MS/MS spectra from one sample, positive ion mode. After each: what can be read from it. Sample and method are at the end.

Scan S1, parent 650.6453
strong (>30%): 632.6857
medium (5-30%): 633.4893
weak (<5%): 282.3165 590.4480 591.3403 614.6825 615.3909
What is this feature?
Ion formula C42H84NO3+; adduct and structure open. This scan alone may not settle the call. It comes off at 1527 s.

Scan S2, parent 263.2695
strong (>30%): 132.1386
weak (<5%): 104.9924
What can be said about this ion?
Tentative composition C14H35N2O2+. Estimated probability 0.74. It comes off at 1536 s.
Peak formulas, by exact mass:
  m/z 132.1386 C7H18NO+

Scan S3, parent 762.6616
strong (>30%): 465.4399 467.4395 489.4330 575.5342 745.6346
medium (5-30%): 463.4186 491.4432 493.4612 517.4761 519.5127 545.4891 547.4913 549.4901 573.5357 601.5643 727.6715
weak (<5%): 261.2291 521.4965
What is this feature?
Ion formula C47H88NO6+; adduct and structure open. This scan alone may not settle the call. It comes off at 1538 s.

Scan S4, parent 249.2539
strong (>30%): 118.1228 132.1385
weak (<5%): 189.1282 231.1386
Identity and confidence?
Low-mass fragments fit 132.1385 C7H18NO+, 118.1228 C6H16NO+. It comes off at 1543 s.

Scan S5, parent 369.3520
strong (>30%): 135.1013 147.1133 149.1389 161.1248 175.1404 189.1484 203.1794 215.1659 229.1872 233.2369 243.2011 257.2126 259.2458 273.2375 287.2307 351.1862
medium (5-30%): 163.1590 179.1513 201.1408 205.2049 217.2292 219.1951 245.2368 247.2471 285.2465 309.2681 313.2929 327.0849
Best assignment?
Tentative composition C27H45+. This scan alone may not settle the call. It comes off at 1550 s.

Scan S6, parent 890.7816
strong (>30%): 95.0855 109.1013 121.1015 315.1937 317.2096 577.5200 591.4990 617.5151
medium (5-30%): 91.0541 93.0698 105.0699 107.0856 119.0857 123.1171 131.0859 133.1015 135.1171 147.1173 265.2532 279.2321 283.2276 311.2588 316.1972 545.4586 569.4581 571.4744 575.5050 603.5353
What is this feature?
Ion formula C55H104NO7+; adduct and structure open. Likely class: Glycerolipids. Estimated probability 0.92. It comes off at 1555 s.
Peak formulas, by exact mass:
  m/z 91.0541 C7H7+
  m/z 93.0698 C7H9+
  m/z 95.0855 C7H11+
  m/z 105.0699 C8H9+
  m/z 107.0856 C8H11+
  m/z 109.1013 C8H13+
  m/z 119.0857 C9H11+
  m/z 121.1015 C9H13+
  m/z 123.1171 C9H15+
  m/z 131.0859 C10H11+
  m/z 133.1015 C10H13+
  m/z 135.1171 C10H15+
  m/z 147.1173 C11H15+
  m/z 265.2532 C18H33O+
  m/z 279.2321 C18H31O2+
  m/z 283.2276 C17H31O3+
  m/z 311.2588 C19H35O3+
  m/z 545.4586 C35H61O4+
  m/z 575.5050 C37H67O4+
  m/z 577.5200 C37H69O4+
  m/z 591.4990 C37H67O5+
  m/z 603.5353 C39H71O4+
  m/z 617.5151 C39H69O5+

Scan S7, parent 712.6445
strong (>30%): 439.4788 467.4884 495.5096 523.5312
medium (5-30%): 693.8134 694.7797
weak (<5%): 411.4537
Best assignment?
Ion formula C43H86NO6+; adduct and structure open. This scan alone may not settle the call. It comes off at 1558 s.

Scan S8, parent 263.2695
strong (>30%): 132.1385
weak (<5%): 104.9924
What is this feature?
Tentative composition C14H35N2O2+. Estimated probability 0.74. It comes off at 1559 s.
Peak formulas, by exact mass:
  m/z 132.1385 C7H18NO+

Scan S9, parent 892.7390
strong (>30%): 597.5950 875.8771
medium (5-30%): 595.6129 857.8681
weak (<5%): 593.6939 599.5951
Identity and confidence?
Ion formula C57H98NO6+; adduct and structure open. This scan alone may not settle the call. Much of the strong signal is not assigned to this ion. It comes off at 1561 s.

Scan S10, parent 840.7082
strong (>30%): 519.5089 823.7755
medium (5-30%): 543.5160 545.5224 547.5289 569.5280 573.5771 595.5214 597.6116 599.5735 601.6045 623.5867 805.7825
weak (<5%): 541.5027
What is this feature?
Tentative composition C53H94NO6+. It comes off at 1562 s.

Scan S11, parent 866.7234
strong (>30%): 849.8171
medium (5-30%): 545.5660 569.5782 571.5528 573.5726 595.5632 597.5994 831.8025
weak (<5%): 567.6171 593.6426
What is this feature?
Tentative composition C55H96NO6+. This scan alone may not settle the call. Much of the strong signal is not assigned to this ion. It comes off at 1563 s.

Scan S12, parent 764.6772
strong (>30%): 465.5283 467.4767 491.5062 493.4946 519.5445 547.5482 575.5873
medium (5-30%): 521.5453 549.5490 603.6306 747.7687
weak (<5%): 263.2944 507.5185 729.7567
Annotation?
Ion formula C47H90NO6+; adduct and structure open. It comes off at 1564 s.

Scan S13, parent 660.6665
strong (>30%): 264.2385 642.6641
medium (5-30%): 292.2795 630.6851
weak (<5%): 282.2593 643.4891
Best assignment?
Ion formula C44H86NO2+; adduct and structure open. This scan alone may not settle the call. It comes off at 1567 s.

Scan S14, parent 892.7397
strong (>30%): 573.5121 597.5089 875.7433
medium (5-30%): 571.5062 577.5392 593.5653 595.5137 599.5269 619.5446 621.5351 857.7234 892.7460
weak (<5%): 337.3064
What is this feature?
Tentative composition C57H98NO6+. This scan alone may not settle the call. It comes off at 1572 s.

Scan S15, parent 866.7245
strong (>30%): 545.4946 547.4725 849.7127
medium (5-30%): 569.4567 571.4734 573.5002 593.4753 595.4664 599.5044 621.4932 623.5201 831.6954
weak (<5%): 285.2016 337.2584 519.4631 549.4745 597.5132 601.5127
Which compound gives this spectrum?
Ion formula C55H96NO6+; adduct and structure open. It comes off at 1573 s.

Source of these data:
Instrument: LTQ Velos ETD
Study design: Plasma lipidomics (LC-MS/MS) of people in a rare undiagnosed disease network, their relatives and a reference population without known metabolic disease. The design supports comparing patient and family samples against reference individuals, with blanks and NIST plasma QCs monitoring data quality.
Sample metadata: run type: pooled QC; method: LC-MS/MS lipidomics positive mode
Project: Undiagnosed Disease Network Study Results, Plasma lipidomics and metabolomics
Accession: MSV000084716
